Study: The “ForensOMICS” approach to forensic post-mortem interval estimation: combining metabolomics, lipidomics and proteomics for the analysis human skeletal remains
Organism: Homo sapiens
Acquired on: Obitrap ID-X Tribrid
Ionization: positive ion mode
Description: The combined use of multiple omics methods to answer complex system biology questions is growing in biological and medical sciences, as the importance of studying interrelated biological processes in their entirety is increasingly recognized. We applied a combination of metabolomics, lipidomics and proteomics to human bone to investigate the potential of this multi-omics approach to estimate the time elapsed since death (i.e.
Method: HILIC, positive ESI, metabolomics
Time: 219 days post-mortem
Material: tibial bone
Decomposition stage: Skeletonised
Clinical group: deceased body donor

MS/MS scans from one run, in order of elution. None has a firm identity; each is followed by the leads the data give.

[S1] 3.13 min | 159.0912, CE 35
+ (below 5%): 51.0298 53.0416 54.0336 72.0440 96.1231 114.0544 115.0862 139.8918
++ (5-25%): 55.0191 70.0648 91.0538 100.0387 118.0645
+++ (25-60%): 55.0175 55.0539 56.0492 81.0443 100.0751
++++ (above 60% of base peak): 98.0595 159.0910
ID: Ion formula probably C10H11N2+. The spectrum may be mixed.

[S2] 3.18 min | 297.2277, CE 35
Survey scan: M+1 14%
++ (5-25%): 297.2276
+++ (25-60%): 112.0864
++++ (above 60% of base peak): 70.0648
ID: Tentative formulas, best first: C15H29N4O2+ (72% of fragment height). If right, neutral C15H28N4O2, [M+H]+. Under C15H29N4O2+: fragments: 112.0864 C5H10N3+, 70.0648 C4H8N+.

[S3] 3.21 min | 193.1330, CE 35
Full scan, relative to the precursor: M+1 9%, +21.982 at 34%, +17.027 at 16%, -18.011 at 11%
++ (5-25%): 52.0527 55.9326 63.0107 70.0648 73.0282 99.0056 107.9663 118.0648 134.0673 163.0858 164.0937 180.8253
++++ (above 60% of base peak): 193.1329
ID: Ion formula probably C11H17N2O+.

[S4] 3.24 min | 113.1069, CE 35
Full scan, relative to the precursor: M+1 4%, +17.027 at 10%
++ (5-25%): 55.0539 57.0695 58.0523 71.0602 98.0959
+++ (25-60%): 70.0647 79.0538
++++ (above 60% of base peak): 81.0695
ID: Likely formula C6H12N2 ([M+H]+, ion C6H13N2+).

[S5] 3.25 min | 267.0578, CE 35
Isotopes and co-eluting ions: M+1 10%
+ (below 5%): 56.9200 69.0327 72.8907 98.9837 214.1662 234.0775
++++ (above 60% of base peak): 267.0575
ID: Ion formula probably C9H12N2NaO6+. This ion alone may not settle the call.

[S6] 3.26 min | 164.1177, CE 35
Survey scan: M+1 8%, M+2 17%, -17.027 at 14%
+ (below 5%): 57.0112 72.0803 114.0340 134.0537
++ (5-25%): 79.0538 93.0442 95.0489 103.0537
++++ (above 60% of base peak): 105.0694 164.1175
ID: Likely formula C9H13N3 ([M+H]+, ion C9H14N3+). Likely class: Benzene and substituted derivatives.
Fragment ions: 72.0803 = C4H10N+; 79.0538 = C6H7+; 93.0442 = C5H5N2+; 103.0537 = C8H7+; 105.0694 = C8H9+; 164.1175 = precursor

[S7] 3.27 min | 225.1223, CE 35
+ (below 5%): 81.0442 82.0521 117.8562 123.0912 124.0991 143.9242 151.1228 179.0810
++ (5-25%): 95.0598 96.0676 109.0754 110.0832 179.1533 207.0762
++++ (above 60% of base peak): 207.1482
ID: Ion formula probably C11H17N2O3+. A better scan would help confirm this.

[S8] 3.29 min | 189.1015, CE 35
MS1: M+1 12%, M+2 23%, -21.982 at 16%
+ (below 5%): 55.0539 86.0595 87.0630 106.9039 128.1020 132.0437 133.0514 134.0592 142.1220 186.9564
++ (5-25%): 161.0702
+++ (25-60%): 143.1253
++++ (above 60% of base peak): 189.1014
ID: The ion is C11H13N2O+. A better scan would help confirm this.

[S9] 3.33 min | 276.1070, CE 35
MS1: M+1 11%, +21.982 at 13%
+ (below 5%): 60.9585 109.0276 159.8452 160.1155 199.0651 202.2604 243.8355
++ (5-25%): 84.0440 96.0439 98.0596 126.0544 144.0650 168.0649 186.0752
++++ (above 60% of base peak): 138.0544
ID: Tentatively N-Acetylmuramic Acid, CC(=O)NC1C(O)OC(CO)C(O)C1OC(C)C(=O)O (C11H19NO8, [M+H-H2O]+). Likely class: Organooxygen compounds.
Candidates, with the chance of each: N-Acetylmuramic Acid, CC(=O)NC1C(O)OC(CO)C(O)C1OC(C)C(=O)O as [M+H-H2O]+, p=66%; CC(O)=NC1C2OCC(O2)C(O)C1OC(C)C(=O)O as [M+H]+, p=13%; other, p=21%
Fragment ions: 84.0440 = C4H6NO+; 96.0439 = C5H6NO+; 98.0596 = C5H8NO+; 126.0544 = C6H8NO2+; 138.0544 = C7H8NO2+; 144.0650 = C6H10NO3+; 168.0649 = C8H10NO3+; 186.0752 = C8H12NO4+

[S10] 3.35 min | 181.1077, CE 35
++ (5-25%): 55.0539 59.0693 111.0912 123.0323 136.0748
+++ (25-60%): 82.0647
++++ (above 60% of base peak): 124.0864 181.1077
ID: Likely formula C8H12N4O ([M+H]+, ion C8H13N4O+).
Fragment ions: 55.0539 = C4H7+; 82.0647 = C5H8N+; 111.0912 = C6H11N2+; 124.0864 = C6H10N3+; 181.1077 = precursor

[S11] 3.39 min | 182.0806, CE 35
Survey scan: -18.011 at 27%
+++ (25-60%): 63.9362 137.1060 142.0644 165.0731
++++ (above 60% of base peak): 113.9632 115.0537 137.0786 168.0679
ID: The ion is C9H12NO3+. A better scan would help confirm this. Much of the strong signal is not assigned to this ion.

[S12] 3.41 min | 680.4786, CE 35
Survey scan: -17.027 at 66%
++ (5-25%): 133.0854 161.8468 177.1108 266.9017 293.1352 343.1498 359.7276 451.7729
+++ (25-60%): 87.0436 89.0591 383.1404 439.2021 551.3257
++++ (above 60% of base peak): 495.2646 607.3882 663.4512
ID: Tentatively Tris(2,4-di-tert-butylphenyl)phosphate, CC(C)(C)c1ccc(OP(=O)(Oc2ccc(C(C)(C)C)cc2C(C)(C)C)Oc2ccc(C(C)(C)C)cc2C(C)(C)C)c(C(C)(C)C)c1 (C42H63O4P, [M+NH4]+). Likely class: Organic phosphoric acids and derivatives.
Candidates for C42H63O4P [M+NH4]+, with the chance of each: Tris(2,4-di-tert-butylphenyl)phosphate, CC(C)(C)c1ccc(OP(=O)(Oc2ccc(C(C)(C)C)cc2C(C)(C)C)Oc2ccc(C(C)(C)C)cc2C(C)(C)C)c(C(C)(C)C)c1, p=69%; tris(3,5-ditert-butylphenyl) phosphate, CC(C)(C)c1cc(OP(=O)(Oc2cc(C(C)(C)C)cc(C(C)(C)C)c2)Oc2cc(C(C)(C)C)cc(C(C)(C)C)c2)cc(C(C)(C)C)c1, p=4%; other, p=27%
Fragment ions: 439.2021 = C26H32O4P+; 495.2646 = C30H40O4P+; 551.3257 = C34H48O4P+; 607.3882 = C38H56O4P+; 663.4512 = C42H64O4P+

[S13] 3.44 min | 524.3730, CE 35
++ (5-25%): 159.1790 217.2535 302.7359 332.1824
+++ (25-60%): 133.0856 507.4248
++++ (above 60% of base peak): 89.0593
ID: Unassigned. The spectrum may be mixed.

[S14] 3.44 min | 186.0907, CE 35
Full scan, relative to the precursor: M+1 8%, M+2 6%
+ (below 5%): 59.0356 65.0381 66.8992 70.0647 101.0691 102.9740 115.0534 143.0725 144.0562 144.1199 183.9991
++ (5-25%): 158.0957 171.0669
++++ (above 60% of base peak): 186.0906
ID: Ion formula probably C12H12NO+.
Fragment ions: 65.0381 = C5H5+; 70.0647 = C4H8N+; 115.0534 = C9H7+; 143.0725 = C10H9N+•; 144.0562 = C10H8O+•; 158.0957 = C11H12N+; 171.0669 = C11H9NO+•; 186.0906 = precursor

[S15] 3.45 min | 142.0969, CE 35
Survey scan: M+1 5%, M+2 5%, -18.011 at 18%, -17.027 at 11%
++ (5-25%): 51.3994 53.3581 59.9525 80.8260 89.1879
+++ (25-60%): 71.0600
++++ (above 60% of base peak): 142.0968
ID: The ion is C6H12N3O+. A better scan would help confirm this.
Fragment ions: 71.0600 = C3H7N2+; 142.0968 = precursor

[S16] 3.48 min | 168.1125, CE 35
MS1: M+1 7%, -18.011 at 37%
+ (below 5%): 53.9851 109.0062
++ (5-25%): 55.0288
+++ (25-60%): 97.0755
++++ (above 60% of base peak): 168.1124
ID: Likely formula C8H13N3O ([M+H]+, ion C8H14N3O+).
Fragment ions: 55.0288 = C2H3N2+; 97.0755 = C5H9N2+; 168.1124 = precursor
